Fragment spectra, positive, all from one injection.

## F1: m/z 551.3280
327.078=35
383.141=302 C22H24O4P+
439.203=1000 C26H32O4P+
495.265=145 C30H40O4P+ loss of C4H8
Interpretation: Tentatively bis(2,4-ditert-butylphenyl) phenyl phosphate, CC(C)(C)c1ccc(OP(=O)(Oc2ccccc2)Oc2ccc(C(C)(C)C)cc2C(C)(C)C)c(C(C)(C)C)c1 (C34H47O4P, [M+H]+). Likely class: Organic phosphoric acids and derivatives. (p = 0.55). Elutes at 2571 s.
Possible structures for C34H47O4P [M+H]+ (probability): bis(2,4-ditert-butylphenyl) phenyl phosphate, CC(C)(C)c1ccc(OP(=O)(Oc2ccccc2)Oc2ccc(C(C)(C)C)cc2C(C)(C)C)c(C(C)(C)C)c1: 0.55; other: 0.45

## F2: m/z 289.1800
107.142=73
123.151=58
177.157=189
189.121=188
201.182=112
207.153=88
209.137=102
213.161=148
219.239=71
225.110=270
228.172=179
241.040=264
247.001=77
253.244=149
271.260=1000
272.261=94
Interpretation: Ion formula probably C18H25O3+. Another ion of the same compound would help confirm this. Elutes at 2425 s.

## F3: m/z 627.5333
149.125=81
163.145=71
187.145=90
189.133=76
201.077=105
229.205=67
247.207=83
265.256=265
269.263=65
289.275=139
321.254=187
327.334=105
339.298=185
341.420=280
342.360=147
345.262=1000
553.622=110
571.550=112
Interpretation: Composition C41H71O4+; not identified further. A better scan would help confirm this. Much of the strong signal is not assigned to this ion. Elutes at 2556 s.

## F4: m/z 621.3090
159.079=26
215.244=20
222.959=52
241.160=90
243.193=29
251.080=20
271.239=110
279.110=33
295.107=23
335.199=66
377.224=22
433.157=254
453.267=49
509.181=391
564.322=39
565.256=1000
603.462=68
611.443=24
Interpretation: Composition C33H51O7P2+; not identified further. A better scan would help confirm this. Elutes at 2502 s.

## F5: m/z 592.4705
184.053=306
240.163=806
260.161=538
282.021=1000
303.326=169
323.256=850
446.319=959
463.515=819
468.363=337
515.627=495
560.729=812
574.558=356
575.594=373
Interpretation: Composition C32H67NO6P+; not identified further. A better scan would help confirm this. Elutes at 2447 s.

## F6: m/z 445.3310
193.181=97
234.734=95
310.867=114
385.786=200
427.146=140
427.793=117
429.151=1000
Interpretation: Ion formula probably C28H45O4+. A better scan would help confirm this. Elutes at 2445 s.

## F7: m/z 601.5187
135.086=47
161.152=35
163.131=33
175.105=34
239.198=79
245.176=76 C13H25O4+
263.249=46
265.277=89
271.240=63
289.256=72
311.335=51
313.306=46
319.329=123
321.318=33
339.253=1000 C20H35O4+
345.310=368
527.615=71
545.583=40
Interpretation: Ion formula probably C39H69O4+. (p = 0.58). Elutes at 2540 s.
Possible structures for C39H68O4 [M+H]+ (probability): CCC=CCC=CCC=CCC=CCCCCCCCCCCCCC(=O)OC(CCCCCC)CCCCCC(=O)O: 0.04; CCC=CCC=CCC=CCC=CCCC(=O)OC(CCCCCCCCCCCCCC)CCCCCCCC(=O)O: 0.03; CCCCCC=CCC=CCC=CCC=CCCCCCC(=O)OC(CCCCCCCCCCCCCC)CC(=O)O: 0.03; other: 0.90

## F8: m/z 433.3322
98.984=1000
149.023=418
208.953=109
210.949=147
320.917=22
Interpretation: Ion formula probably C27H45O4+. Much of the strong signal is not assigned to this ion. Elutes at 2483 s.

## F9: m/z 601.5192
159.127=38
245.271=53
247.310=35
263.237=56 C18H31O+
265.243=46
271.262=25
273.286=41
311.389=70
313.265=622
314.170=46
321.390=34
337.387=27
339.304=1000 C25H39+
340.356=76
341.350=40
345.338=113
528.227=23
583.572=31
Interpretation: Ion formula probably C39H69O4+. (p = 0.62). Elutes at 2604 s.

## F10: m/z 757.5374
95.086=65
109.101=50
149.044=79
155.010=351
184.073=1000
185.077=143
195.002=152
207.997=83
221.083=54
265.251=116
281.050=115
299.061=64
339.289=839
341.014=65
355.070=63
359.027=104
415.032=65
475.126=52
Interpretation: Low-mass fragments fit 109.101 C8H13+, 95.086 C7H11+. No confident formula. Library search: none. Elutes at 2572 s.

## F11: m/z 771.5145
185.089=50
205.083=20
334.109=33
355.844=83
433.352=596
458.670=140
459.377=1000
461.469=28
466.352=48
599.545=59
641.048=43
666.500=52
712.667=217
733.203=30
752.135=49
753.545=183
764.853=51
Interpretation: Ion formula probably C40H77NaO10P+. A better scan would help confirm this. Elutes at 2519 s.

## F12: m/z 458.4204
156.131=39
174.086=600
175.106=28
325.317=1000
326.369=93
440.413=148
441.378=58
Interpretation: Composition C27H56NO4+; not identified further. A better scan would help confirm this. Elutes at 2423 s.

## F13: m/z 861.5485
95.085=31
109.101=29
184.073=151 C9H12O4+•
264.268=51
265.009=48 C6H11NaO8P+
265.271=43
283.018=1000 C6H13NaO9P+
284.022=352
285.023=246
308.941=20
505.160=37
506.147=21
577.516=36
578.518=57
579.524=201
601.527=24
Interpretation: Ion formula probably C43H83NaO13P+. Likely class: Glycerophospholipids. (p = 0.66). Elutes at 2661 s.

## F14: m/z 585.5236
91.054=986 C7H7+
93.070=568 C7H9+
95.086=1000 C7H11+
97.101=391 C7H13+
105.070=543 C8H9+
107.086=595 C8H11+
117.070=349 C9H9+
119.086=869 C9H11+
121.101=760 C9H13+
131.086=376 C10H11+
133.101=672 C10H13+
135.116=399 C10H15+
157.102=344 C12H13+
203.179=704 C15H23+
255.233=627 C16H31O2+
269.227=507 C20H29+
287.236=600 C20H31O+
492.475=534
Interpretation: C39H69O3+; most likely C39H68O3 as [M+H]+. No structure assigned. (p = 0.72). Elutes at 2584 s.
Possible structures for C39H68O3 [M+H]+ (probability): nonadecanoyl (5Z,8Z,11Z,14Z)-icosa-5,8,11,14-tetraenoate, CCCCCC=CCC=CCC=CCC=CCCCC(=O)OC(=O)CCCCCCCCCCCCCCCCCC: 0.23; CCCCCC=CCC=CCC=CCC=CCCCC(=O)OCC(=O)CCCCCCCCCCCCCCCCC (in silico): 0.03; other: 0.74

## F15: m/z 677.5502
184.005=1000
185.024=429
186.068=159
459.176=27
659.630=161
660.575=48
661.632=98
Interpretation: Ion formula probably C37H76N2O6P+. What was isolated is the M+2 isotope of that ion. Elutes at 2467 s.

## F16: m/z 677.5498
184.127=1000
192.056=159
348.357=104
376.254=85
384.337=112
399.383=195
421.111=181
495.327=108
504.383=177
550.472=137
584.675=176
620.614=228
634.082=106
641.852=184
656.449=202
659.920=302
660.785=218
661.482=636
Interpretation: Reads as inorganic or metal-containing ion. A better scan would help confirm this. (p = 0.76). Elutes at 2534 s.

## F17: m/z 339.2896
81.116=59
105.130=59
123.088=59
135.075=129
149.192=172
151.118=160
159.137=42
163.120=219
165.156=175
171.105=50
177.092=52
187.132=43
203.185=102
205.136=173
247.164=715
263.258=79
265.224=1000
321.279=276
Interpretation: Ion formula probably C21H39O3+. Elutes at 2517 s.

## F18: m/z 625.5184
91.054=107 C7H7+
93.070=103 C7H9+
95.086=232 C7H11+
105.070=119 C8H9+
107.086=66 C8H11+
109.101=134 C8H13+
117.070=78 C9H9+
119.085=133 C9H11+
121.101=100 C9H13+
123.117=88 C9H15+
131.086=108 C10H11+
133.101=101 C10H13+
145.101=80 C11H13+
147.117=64 C11H15+
203.179=118 C15H23+
339.289=140 C21H39O3+
341.304=278 C21H41O3+
625.518=1000 C41H69O4+ (precursor)
Interpretation: Ion formula probably C41H69O4+. Elutes at 2565 s.

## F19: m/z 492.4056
125.000=167
145.870=49
149.023=92 C8H5O3+
184.073=216 C9H12O4+•
236.237=216 C16H30N+
238.082=44
252.269=117 C17H34N+
253.271=50
264.268=1000 C18H34N+
270.245=134
282.280=183 C18H36NO+
313.749=47
388.367=46
413.997=42
473.799=55
Interpretation: Ion formula probably C30H54NO4+. The call may need more than this one scan. (p = 0.61). Elutes at 2637 s.

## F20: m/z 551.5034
95.086=469 C7H11+
97.101=139 C7H13+
99.081=14
109.101=370 C8H13+
111.117=61 C8H15+
123.117=194 C9H15+
125.132=24 C9H17+
137.132=96 C10H17+
151.148=41 C11H19+
165.163=25 C12H21+
181.960=10
184.071=11
221.226=62 C16H29+
239.237=249 C16H31O+
383.140=15
439.202=72
495.266=14
551.503=1000 C35H67O4+ (precursor)
Interpretation: Composition C35H67O4+; not identified further. Likely class: Glycerolipids. (p = 1.00). Elutes at 2635 s.

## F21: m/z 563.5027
93.070=108 C7H9+
95.086=830 C7H11+
97.101=332 C7H13+
107.086=89 C8H11+
109.101=499 C8H13+
111.117=193 C8H15+
121.101=349 C9H13+
123.117=314 C9H15+
135.117=369 C10H15+
137.133=144 C10H17+
149.132=175 C11H17+
151.148=117 C11H19+
153.128=60 C10H17O+
233.226=118 C17H29+
239.237=160 C16H31O+
251.237=221 C17H31O+
282.974=79
563.502=1000 C36H67O4+ (precursor)
Interpretation: Ion formula probably C36H67O4+. Elutes at 2498 s.

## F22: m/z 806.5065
152.007=76 C3H3N3NaO3+
184.073=8
219.174=57 C15H23O+
241.156=54 C15H22NaO+
370.174=272 C18H25N3NaO4+
382.175=6
588.341=179
806.508=1000 C48H69N3NaO6+ (precursor)
Interpretation: [M+Na]+ of C48H69N3O6; a weak lead is CC(C)Cc1cc(Cn2c(=O)n(Cc3cc(CC(C)C)c(O)c(C(C)(C)C)c3)c(=O)n(Cc3cc(CC(C)C)c(O)c(C(C)(C)C)c3)c2=O)cc(C(C)(C)C)c1O or something close to it. Likely class: Benzene and substituted derivatives. (p = 0.51). Elutes at 2442 s.
Possible structures for C48H69N3O6 [M+Na]+ (probability): Irganox 3114, CC(C)(C)c1cc(Cn2c(=O)n(Cc3cc(C(C)(C)C)c(O)c(C(C)(C)C)c3)c(=O)n(Cc3cc(C(C)(C)C)c(O)c(C(C)(C)C)c3)c2=O)cc(C(C)(C)C)c1O: 0.30; CC(C)Cc1cc(Cn2c(=O)n(Cc3cc(CC(C)C)c(O)c(C(C)(C)C)c3)c(=O)n(Cc3cc(CC(C)C)c(O)c(C(C)(C)C)c3)c2=O)cc(C(C)(C)C)c1O: 0.03; other: 0.67

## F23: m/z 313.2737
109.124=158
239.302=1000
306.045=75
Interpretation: Composition C19H37O3+; not identified further. A better scan would help confirm this. Elutes at 2523 s.

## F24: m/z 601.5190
93.070=186 C7H9+
95.086=764 C7H11+
97.101=216 C7H13+
107.086=196 C8H11+
109.101=479 C8H13+
111.117=135 C8H15+
121.101=412 C9H13+
123.117=243 C9H15+
133.101=98 C10H13+
135.117=366 C10H15+
137.133=119 C10H17+
149.132=143 C11H17+
161.132=87 C12H17+
163.148=137 C12H19+
247.242=89 C18H31+
263.237=159 C18H31O+
265.252=205 C18H33O+
601.518=1000 C39H69O4+ (precursor)
Interpretation: C39H69O4+; most likely C39H70O5 as [M+H-H2O]+. No structure assigned. (p = 0.83). Elutes at 2477 s.

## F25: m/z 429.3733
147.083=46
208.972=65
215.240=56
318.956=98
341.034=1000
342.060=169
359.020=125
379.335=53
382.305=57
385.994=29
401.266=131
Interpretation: Composition C29H49O2+; not identified further. A better scan would help confirm this. Much of the strong signal is not assigned to this ion. Elutes at 2561 s.

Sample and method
Source: Homo sapiens
Acquired on: LTQ Orbitrap Velos
Preparation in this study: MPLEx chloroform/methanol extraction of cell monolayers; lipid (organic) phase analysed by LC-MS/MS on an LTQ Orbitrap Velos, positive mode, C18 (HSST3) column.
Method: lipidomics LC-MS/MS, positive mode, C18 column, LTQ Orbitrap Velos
Treatment: mock infection
Strain: Calu-3
Time: 48 h
Extract: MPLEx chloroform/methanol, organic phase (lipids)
Material: cultured lung cells, lipid extract
Title: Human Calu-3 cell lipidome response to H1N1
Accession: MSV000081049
